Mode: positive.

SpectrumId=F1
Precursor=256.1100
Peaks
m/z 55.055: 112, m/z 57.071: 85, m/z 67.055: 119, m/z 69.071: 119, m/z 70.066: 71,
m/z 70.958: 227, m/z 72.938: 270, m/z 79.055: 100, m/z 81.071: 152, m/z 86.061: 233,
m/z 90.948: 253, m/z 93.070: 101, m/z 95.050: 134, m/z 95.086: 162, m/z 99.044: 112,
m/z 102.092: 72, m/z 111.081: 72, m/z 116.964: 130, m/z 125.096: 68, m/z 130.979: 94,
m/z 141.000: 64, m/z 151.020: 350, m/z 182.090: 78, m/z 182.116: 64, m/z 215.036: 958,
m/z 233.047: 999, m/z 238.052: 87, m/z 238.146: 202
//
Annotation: Reads as iron adduct ion (FeC10H25O2Na+). Confidence 0.64. Elutes at 176 s.

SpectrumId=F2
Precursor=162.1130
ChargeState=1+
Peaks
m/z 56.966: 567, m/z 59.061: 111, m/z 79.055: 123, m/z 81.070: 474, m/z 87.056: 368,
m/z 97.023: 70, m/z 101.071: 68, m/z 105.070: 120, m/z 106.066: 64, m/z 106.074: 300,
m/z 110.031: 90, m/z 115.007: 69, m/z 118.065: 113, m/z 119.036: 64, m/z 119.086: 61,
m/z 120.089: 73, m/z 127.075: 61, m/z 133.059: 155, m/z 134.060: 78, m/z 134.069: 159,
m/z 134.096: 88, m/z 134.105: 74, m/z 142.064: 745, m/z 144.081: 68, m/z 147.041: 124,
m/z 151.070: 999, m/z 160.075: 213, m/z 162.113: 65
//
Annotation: Best ion formula, uncertain: C7H16NO3+. Some main peaks are unassigned, so the spectrum may be mixed. Elutes at 196 s.

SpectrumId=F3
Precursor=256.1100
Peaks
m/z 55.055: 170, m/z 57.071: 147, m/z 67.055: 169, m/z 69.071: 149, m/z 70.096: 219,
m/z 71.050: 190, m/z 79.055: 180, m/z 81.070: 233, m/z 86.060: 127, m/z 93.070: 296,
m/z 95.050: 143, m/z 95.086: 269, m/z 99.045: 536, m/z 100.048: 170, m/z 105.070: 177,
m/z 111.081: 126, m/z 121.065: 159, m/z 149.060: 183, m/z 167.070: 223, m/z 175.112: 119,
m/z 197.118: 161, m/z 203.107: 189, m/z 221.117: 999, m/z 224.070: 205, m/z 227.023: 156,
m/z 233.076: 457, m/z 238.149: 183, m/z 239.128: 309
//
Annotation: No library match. No confident formula. By mass alone: 105.070 C8H9+, 95.086 C7H11+, 93.070 C7H9+, 86.060 C4H8NO+, 81.070 C6H9+, 79.055 C6H7+, 71.050 C4H7O+, 69.071 C5H9+, 67.055 C5H7+, 57.071 C4H9+, 55.055 C4H7+. Elutes at 220 s.

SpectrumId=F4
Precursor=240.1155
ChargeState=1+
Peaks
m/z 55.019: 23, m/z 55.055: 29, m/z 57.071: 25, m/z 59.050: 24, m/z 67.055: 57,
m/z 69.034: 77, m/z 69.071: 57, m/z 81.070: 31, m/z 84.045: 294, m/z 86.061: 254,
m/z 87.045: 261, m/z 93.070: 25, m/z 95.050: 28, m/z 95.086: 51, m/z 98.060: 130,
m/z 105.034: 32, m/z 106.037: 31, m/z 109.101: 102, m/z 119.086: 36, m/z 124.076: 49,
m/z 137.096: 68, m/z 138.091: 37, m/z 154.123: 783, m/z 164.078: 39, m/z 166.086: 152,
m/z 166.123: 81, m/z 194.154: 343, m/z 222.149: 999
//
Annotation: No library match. No confident formula. By mass alone: 109.101 C8H13+, 95.086 C7H11+, 86.061 C4H8NO+, 84.045 C4H6NO+, 69.071 C5H9+, 69.034 C4H5O+, 67.055 C5H7+. Commonly read as 84.045 (glutamate or glutamine fragment), though other structures fit. Elutes at 231 s.

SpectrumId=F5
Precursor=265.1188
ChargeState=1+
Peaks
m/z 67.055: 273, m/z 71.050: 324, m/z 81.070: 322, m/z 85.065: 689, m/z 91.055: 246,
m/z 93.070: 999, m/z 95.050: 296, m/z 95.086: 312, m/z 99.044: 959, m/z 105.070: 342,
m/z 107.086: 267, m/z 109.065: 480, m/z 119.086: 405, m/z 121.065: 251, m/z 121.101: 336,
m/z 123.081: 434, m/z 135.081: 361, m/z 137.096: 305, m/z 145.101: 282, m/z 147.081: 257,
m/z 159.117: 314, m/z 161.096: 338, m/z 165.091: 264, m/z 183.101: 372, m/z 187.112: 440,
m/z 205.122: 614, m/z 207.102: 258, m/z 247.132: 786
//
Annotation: Likely Phenylacetylglutamine, NC(=O)CCC(NC(=O)Cc1ccccc1)C(=O)O (C13H16N2O4, [M+H]+). Likely class: Carboxylic acids and derivatives. A better scan would help confirm this. Confidence 0.75. Elutes at 231 s.
Candidates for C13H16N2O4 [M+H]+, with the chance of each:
  Phenylacetylglutamine, NC(=O)CCC(NC(=O)Cc1ccccc1)C(=O)O: 0.75
  2-amino-5-oxo-5-[(2-phenylacetyl)amino]pentanoic acid, NC(CCC(=O)NC(=O)Cc1ccccc1)C(=O)O: 0.03
  not listed: 0.22
Peaks:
  m/z 67.055 C5H7+ loss of C8H10N2O4
  m/z 71.050 C4H7O+ loss of C9H10N2O3
  m/z 81.070 C6H9+ loss of C7H8N2O4
  m/z 85.065 C5H9O+ loss of C8H8N2O3
  m/z 91.055 C7H7+ benzyl/tropylium
  m/z 93.070 C7H9+ (*Cc1ccccc1)
  m/z 95.050 C6H7O+ loss of C7H10N2O3
  m/z 95.086 C7H11+ loss of C6H6N2O4
  m/z 99.044 C5H7O2+ loss of C8H10N2O2
  m/z 105.070 C8H9+ loss of C5H8N2O4
  m/z 107.086 C8H11+ loss of C5H6N2O4
  m/z 109.065 C7H9O+ loss of C6H8N2O3
  m/z 119.086 C9H11+ loss of C4H6N2O4
  m/z 121.065 C8H9O+ (*C(=O)Cc1ccccc1)
  m/z 121.101 C9H13+ loss of C4H4N2O4
  m/z 123.081 C8H11O+ loss of C5H6N2O3
  m/z 135.081 C9H11O+ loss of C4H6N2O3
  m/z 137.096 C9H13O+ loss of C4H4N2O3
  m/z 145.101 C11H13+ loss of C2H4N2O4
  m/z 147.081 C10H11O+ loss of C3H6N2O3
  m/z 159.117 C12H15+ loss of CH2N2O4
  m/z 161.096 C11H13O+ loss of C2H4N2O3
  m/z 165.091 C10H13O2+ loss of C3H4N2O2
  m/z 183.101 C10H15O3+ loss of C3H2N2O
  m/z 207.102 C12H15O3+ loss of CH2N2O

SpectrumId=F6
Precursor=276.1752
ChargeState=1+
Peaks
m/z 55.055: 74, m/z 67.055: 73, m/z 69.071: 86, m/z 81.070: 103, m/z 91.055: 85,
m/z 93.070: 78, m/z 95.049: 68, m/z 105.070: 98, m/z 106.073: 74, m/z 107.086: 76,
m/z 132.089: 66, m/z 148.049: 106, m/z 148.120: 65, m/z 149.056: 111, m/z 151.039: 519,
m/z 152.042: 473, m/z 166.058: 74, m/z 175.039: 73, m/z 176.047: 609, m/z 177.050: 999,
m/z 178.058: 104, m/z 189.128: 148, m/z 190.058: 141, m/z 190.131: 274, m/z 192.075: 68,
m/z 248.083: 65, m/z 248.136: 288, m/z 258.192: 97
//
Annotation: Best ion formula, uncertain: C20H22N+. A better scan would help confirm this. Some main peaks are unassigned, so the spectrum may be mixed. Elutes at 245 s.

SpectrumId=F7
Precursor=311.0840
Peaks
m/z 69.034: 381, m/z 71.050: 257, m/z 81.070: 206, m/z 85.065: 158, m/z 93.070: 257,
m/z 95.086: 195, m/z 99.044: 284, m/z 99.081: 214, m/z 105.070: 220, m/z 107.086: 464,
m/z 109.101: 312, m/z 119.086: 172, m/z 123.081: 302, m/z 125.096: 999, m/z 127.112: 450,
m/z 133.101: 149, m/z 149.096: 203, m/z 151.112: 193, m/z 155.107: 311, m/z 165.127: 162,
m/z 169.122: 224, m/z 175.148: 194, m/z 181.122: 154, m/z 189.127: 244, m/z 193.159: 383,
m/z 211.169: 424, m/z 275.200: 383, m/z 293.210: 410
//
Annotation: Likely Sulfadimethoxine, COc1cc(NS(=O)(=O)c2ccc(N)cc2)nc(OC)n1 or a close isomer (C12H14N4O4S, [M+H]+). A better scan would help confirm this. Confidence 0.78. Elutes at 250 s.
Candidates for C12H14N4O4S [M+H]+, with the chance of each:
  Sulfadimethoxine, COc1cc(NS(=O)(=O)c2ccc(N)cc2)nc(OC)n1: 0.35
  Sulfadoxine, COc1ncnc(NS(=O)(=O)c2ccc(N)cc2)c1OC: 0.07
  sulphamoprine, COc1cc(OC)nc(NS(=O)(=O)c2ccc(N)cc2)n1: 0.05
  not listed: 0.53
Peaks:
  m/z 69.034 C4H5O+
  m/z 71.050 C4H7O+
  m/z 81.070 C6H9+
  m/z 85.065 C5H9O+
  m/z 93.070 C7H9+
  m/z 95.086 C7H11+
  m/z 99.044 C5H7O2+
  m/z 99.081 C6H11O+
  m/z 105.070 C8H9+
  m/z 107.086 C8H11+
  m/z 109.101 C8H13+
  m/z 119.086 C9H11+ loss of C3H4N4O4S
  m/z 123.081 C8H11O+ loss of C4H4N4O3S
  m/z 125.096 C8H13O+ loss of C4H2N4O3S
  m/z 133.101 C10H13+ loss of C2H2N4O4S
  m/z 149.096 C10H13O+ loss of C2H2N4O3S
  m/z 151.112 C10H15O+ loss of C2N4O3S
  m/z 155.107 C9H15O2+ loss of C3N4O2S
  m/z 165.127 C9H15N3+•
  m/z 181.122 C9H15N3O+•
  m/z 189.127 C11H15N3+•

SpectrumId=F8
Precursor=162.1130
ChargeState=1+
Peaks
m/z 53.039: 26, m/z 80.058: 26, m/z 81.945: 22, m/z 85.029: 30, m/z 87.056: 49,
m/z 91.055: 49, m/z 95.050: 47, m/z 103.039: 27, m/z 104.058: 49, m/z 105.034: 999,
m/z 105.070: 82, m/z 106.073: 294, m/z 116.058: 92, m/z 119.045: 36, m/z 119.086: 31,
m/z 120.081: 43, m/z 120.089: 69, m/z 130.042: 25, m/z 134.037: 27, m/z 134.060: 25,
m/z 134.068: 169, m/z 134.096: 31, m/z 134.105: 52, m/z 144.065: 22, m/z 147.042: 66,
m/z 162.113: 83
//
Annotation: The ion is C7H16NO3+. A better scan would help confirm this. Some main peaks are unassigned, so the spectrum may be mixed. Elutes at 267 s.

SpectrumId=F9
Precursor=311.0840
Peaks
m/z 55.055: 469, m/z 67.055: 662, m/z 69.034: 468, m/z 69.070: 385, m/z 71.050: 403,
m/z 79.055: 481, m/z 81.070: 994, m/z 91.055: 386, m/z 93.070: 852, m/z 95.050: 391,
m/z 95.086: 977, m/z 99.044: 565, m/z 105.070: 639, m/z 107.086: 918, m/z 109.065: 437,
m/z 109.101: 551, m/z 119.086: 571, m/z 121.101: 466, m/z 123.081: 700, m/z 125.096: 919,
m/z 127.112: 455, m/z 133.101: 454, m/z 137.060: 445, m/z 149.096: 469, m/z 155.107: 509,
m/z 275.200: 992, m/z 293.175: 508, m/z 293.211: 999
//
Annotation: Best ion formula, uncertain: C12H15N4O4S+. A better scan would help confirm this. Confidence 0.62. Elutes at 281 s.
Peaks:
  m/z 55.055 C4H7+
  m/z 67.055 C5H7+
  m/z 69.034 C4H5O+
  m/z 69.070 C5H9+
  m/z 71.050 C4H7O+
  m/z 79.055 C6H7+
  m/z 81.070 C6H9+
  m/z 91.055 C7H7+
  m/z 93.070 C7H9+
  m/z 95.050 C6H7O+
  m/z 95.086 C7H11+
  m/z 99.044 C5H7O2+
  m/z 105.070 C8H9+
  m/z 107.086 C8H11+
  m/z 109.065 C7H9O+
  m/z 109.101 C8H13+
  m/z 119.086 C9H11+ loss of C3H4N4O4S
  m/z 121.101 C9H13+ loss of C3H2N4O4S
  m/z 123.081 C8H11O+ loss of C4H4N4O3S
  m/z 125.096 C8H13O+ loss of C4H2N4O3S
  m/z 133.101 C10H13+ loss of C2H2N4O4S
  m/z 137.060 C8H9O2+ loss of C4H6N4O2S
  m/z 149.096 C10H13O+ loss of C2H2N4O3S
  m/z 155.107 C9H15O2+ loss of C3N4O2S

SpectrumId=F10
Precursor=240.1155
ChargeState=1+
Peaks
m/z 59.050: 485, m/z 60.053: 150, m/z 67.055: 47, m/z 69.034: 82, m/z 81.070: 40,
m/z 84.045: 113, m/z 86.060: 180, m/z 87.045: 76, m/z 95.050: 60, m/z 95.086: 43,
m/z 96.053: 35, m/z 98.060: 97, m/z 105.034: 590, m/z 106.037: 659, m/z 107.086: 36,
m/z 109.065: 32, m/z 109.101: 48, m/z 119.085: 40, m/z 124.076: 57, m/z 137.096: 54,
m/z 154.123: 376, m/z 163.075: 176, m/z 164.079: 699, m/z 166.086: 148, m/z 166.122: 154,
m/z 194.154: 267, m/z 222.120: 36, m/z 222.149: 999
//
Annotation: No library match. No confident formula. By mass alone: 86.060 C4H8NO+, 84.045 C4H6NO+, 69.034 C4H5O+, 59.050 C3H7O+. Elutes at 282 s.

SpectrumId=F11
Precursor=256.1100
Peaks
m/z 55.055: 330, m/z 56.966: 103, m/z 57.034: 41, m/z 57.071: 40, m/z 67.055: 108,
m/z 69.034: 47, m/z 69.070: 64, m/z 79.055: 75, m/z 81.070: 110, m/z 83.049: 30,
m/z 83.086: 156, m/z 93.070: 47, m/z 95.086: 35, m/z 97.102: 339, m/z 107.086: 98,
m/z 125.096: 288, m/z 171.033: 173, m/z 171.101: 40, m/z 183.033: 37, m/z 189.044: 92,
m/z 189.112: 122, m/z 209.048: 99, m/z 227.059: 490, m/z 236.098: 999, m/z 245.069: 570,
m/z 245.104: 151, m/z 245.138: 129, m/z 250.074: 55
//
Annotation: Best ion formula, uncertain: C13H19ClNO2+. A better scan would help confirm this. Some main peaks are unassigned, so the spectrum may be mixed. Elutes at 284 s.

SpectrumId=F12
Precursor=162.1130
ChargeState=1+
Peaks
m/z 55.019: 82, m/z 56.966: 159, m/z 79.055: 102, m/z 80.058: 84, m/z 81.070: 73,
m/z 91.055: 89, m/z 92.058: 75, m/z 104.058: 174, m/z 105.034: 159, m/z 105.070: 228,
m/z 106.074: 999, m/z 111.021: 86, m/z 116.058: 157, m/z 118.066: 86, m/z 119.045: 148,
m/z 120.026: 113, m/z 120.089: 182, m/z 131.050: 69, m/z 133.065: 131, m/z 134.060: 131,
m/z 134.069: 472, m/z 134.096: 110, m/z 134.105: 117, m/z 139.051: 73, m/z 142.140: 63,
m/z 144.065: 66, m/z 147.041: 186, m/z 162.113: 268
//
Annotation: The ion is C7H16NO3+. A better scan would help confirm this. Some main peaks are unassigned, so the spectrum may be mixed. Elutes at 290 s.

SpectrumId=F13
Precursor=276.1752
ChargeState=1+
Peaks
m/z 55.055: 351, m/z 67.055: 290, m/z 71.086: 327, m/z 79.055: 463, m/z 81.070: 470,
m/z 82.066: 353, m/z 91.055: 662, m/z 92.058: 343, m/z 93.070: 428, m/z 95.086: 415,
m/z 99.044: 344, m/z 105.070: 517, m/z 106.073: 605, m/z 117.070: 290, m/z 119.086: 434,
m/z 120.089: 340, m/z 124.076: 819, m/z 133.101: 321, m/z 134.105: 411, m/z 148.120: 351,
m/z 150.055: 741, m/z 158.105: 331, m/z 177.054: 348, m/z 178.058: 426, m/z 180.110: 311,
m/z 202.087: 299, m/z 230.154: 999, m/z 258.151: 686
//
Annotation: Best ion formula, uncertain: C20H22N+. A better scan would help confirm this. Elutes at 301 s.

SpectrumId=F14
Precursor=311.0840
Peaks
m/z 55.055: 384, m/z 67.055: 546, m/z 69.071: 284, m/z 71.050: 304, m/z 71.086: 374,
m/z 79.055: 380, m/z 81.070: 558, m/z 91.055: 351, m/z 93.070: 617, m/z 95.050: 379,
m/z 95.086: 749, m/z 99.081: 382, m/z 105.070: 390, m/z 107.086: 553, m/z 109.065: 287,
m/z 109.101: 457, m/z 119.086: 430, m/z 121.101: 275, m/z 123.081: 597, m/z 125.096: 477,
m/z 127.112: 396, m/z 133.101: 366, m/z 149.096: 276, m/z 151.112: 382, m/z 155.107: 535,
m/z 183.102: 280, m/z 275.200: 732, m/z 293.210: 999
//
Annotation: Best ion formula, uncertain: C12H15N4O4S+. A better scan would help confirm this. Confidence 0.69. Elutes at 302 s.
Peaks:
  m/z 55.055 C4H7+
  m/z 67.055 C5H7+
  m/z 69.071 C5H9+
  m/z 71.050 C4H7O+
  m/z 71.086 C5H11+
  m/z 79.055 C6H7+
  m/z 81.070 C6H9+
  m/z 91.055 C7H7+
  m/z 93.070 C7H9+
  m/z 95.050 C6H7O+
  m/z 95.086 C7H11+
  m/z 99.081 C6H11O+
  m/z 105.070 C8H9+
  m/z 107.086 C8H11+
  m/z 109.065 C7H9O+
  m/z 109.101 C8H13+
  m/z 119.086 C9H11+ loss of C3H4N4O4S
  m/z 121.101 C9H13+ loss of C3H2N4O4S
  m/z 123.081 C8H11O+ loss of C4H4N4O3S
  m/z 125.096 C8H13O+ loss of C4H2N4O3S
  m/z 133.101 C10H13+ loss of C2H2N4O4S
  m/z 149.096 C10H13O+ loss of C2H2N4O3S
  m/z 151.112 C10H15O+ loss of C2N4O3S
  m/z 155.107 C9H15O2+ loss of C3N4O2S
  m/z 183.102 C10H15O3+ loss of C2N4OS

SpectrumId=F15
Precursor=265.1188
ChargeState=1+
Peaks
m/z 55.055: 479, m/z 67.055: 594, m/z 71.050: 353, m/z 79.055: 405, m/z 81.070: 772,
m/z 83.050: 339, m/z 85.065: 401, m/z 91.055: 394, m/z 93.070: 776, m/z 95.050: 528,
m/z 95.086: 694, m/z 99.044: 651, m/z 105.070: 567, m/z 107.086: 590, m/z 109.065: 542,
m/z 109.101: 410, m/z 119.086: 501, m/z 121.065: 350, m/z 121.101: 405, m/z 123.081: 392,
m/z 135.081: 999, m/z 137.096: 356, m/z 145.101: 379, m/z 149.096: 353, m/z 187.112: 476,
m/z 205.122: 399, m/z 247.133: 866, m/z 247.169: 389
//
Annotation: Likely Phenylacetylglutamine, NC(=O)CCC(NC(=O)Cc1ccccc1)C(=O)O (C13H16N2O4, [M+H]+). Likely class: Carboxylic acids and derivatives. A better scan would help confirm this. Confidence 0.75. Elutes at 313 s.
Candidates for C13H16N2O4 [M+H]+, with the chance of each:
  Phenylacetylglutamine, NC(=O)CCC(NC(=O)Cc1ccccc1)C(=O)O: 0.75
  not listed: 0.25
Peaks:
  m/z 55.055 C4H7+
  m/z 67.055 C5H7+ loss of C8H10N2O4
  m/z 71.050 C4H7O+ loss of C9H10N2O3
  m/z 79.055 C6H7+ (*c1ccccc1)
  m/z 81.070 C6H9+ loss of C7H8N2O4
  m/z 83.050 C5H7O+ loss of C8H10N2O3
  m/z 85.065 C5H9O+ loss of C8H8N2O3
  m/z 91.055 C7H7+ benzyl/tropylium
  m/z 93.070 C7H9+ (*Cc1ccccc1)
  m/z 95.050 C6H7O+ loss of C7H10N2O3
  m/z 95.086 C7H11+ loss of C6H6N2O4
  m/z 99.044 C5H7O2+ loss of C8H10N2O2
  m/z 105.070 C8H9+ loss of C5H8N2O4
  m/z 107.086 C8H11+ loss of C5H6N2O4
  m/z 109.065 C7H9O+ loss of C6H8N2O3
  m/z 109.101 C8H13+ loss of C5H4N2O4
  m/z 119.086 C9H11+ loss of C4H6N2O4
  m/z 121.065 C8H9O+ (*C(=O)Cc1ccccc1)
  m/z 121.101 C9H13+ loss of C4H4N2O4
  m/z 123.081 C8H11O+ loss of C5H6N2O3
  m/z 135.081 C9H11O+ loss of C4H6N2O3
  m/z 137.096 C9H13O+ loss of C4H4N2O3
  m/z 145.101 C11H13+ loss of C2H4N2O4
  m/z 149.096 C10H13O+ loss of C3H4N2O3

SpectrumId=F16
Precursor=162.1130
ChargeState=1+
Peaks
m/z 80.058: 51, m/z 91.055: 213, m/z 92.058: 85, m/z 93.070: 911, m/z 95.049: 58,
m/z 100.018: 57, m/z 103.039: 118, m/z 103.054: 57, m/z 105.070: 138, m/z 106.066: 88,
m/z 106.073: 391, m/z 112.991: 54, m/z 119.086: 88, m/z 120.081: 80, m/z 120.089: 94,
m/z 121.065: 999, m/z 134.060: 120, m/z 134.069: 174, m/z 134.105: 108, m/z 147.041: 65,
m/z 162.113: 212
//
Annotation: The ion is C7H16NO3+. Elutes at 314 s.

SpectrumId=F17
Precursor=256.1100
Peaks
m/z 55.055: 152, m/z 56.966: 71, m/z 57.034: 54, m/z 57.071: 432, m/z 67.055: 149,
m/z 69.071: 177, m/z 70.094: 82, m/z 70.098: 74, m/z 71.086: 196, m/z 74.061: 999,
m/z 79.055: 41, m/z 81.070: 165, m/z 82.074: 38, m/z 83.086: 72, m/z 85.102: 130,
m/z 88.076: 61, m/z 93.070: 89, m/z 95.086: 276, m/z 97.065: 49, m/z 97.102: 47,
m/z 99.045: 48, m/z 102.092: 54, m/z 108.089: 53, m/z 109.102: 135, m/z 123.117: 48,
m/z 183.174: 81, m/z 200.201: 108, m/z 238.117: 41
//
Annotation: Best ion formula, uncertain: C13H19ClNO2+. A better scan would help confirm this. Confidence 0.72. Elutes at 318 s.
Peaks:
  m/z 55.055 C4H7+
  m/z 57.034 C3H5O+ loss of C10H14ClNO
  m/z 57.071 C4H9+ loss of C9H10ClNO2
  m/z 67.055 C5H7+ loss of C8H12ClNO2
  m/z 69.071 C5H9+ loss of C8H10ClNO2
  m/z 71.086 C5H11+ loss of C8H8ClNO2
  m/z 74.061 C3H8NO+ loss of C10H11ClO
  m/z 79.055 C6H7+ loss of C7H12ClNO2
  m/z 81.070 C6H9+ loss of C7H10ClNO2
  m/z 83.086 C6H11+ loss of C7H8ClNO2
  m/z 85.102 C6H13+ loss of C7H6ClNO2
  m/z 88.076 C4H10NO+ loss of C9H9ClO
  m/z 93.070 C7H9+ loss of C6H10ClNO2
  m/z 95.086 C7H11+ loss of C6H8ClNO2
  m/z 97.065 C6H9O+ loss of C7H10ClNO
  m/z 97.102 C7H13+ loss of C6H6ClNO2
  m/z 99.045 C5H7O2+ loss of C8H12ClN
  m/z 102.092 C5H12NO+ loss of C8H7ClO
  m/z 109.102 C8H13+ loss of C5H6ClNO2
  m/z 123.117 C9H15+ loss of C4H4ClNO2

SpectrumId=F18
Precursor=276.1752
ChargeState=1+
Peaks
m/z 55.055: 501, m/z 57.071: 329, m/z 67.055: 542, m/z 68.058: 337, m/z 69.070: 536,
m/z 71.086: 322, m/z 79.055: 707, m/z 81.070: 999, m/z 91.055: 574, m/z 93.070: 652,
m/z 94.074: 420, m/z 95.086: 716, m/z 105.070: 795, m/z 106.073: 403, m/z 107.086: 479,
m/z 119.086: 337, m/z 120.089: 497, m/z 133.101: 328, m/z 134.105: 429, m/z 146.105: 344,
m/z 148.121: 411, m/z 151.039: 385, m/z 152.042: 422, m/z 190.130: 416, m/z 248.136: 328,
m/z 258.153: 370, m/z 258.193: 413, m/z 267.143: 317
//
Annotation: Best ion formula, uncertain: C20H22N+. A better scan would help confirm this. Confidence 0.75. Elutes at 322 s.
Peaks:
  m/z 55.055 C4H7+
  m/z 57.071 C4H9+
  m/z 67.055 C5H7+
  m/z 69.070 C5H9+
  m/z 71.086 C5H11+
  m/z 79.055 C6H7+ loss of C14H15N
  m/z 81.070 C6H9+ loss of C14H13N
  m/z 91.055 C7H7+ loss of C13H15N
  m/z 93.070 C7H9+ loss of C13H13N
  m/z 95.086 C7H11+ loss of C13H11N
  m/z 105.070 C8H9+ loss of C12H13N
  m/z 107.086 C8H11+ loss of C12H11N
  m/z 119.086 C9H11+ loss of C11H11N
  m/z 133.101 C10H13+ loss of C10H9N

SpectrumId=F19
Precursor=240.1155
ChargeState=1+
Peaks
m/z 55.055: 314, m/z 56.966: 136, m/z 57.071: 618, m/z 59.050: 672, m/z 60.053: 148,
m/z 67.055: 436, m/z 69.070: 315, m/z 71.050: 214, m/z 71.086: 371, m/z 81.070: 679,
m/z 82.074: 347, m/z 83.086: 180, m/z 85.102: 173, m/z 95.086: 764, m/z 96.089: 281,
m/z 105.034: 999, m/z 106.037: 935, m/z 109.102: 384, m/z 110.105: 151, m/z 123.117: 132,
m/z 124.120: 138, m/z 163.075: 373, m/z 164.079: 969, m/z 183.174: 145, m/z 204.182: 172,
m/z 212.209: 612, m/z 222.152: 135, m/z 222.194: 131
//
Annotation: Best ion formula, uncertain: C13H19ClNO+. Likely class: Benzene and substituted derivatives. A better scan would help confirm this. Confidence 0.68. Elutes at 327 s.
Peaks:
  m/z 55.055 C4H7+ loss of C9H12ClNO
  m/z 57.071 C4H9+ loss of C9H10ClNO
  m/z 59.050 C3H7O+ loss of C10H12ClN
  m/z 67.055 C5H7+ loss of C8H12ClNO
  m/z 69.070 C5H9+ loss of C8H10ClNO
  m/z 71.050 C4H7O+ loss of C9H12ClN
  m/z 71.086 C5H11+ loss of C8H8ClNO
  m/z 81.070 C6H9+ loss of C7H10ClNO
  m/z 83.086 C6H11+ loss of C7H8ClNO
  m/z 85.102 C6H13+ loss of C7H6ClNO
  m/z 95.086 C7H11+ loss of C6H8ClNO
  m/z 105.034 C7H5O+ loss of C6H14ClN
  m/z 109.102 C8H13+ loss of C5H6ClNO
  m/z 123.117 C9H15+ loss of C4H4ClNO

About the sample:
Source given for the study: chemicals
Acquired on: Q Exactive Plus
Sample: dose: 50 uM; material: phenylacetyl L-glutamine; time: 10080 min; setting: Bench surface
Data set: Swabbing Project Massive Documents data
Keywords: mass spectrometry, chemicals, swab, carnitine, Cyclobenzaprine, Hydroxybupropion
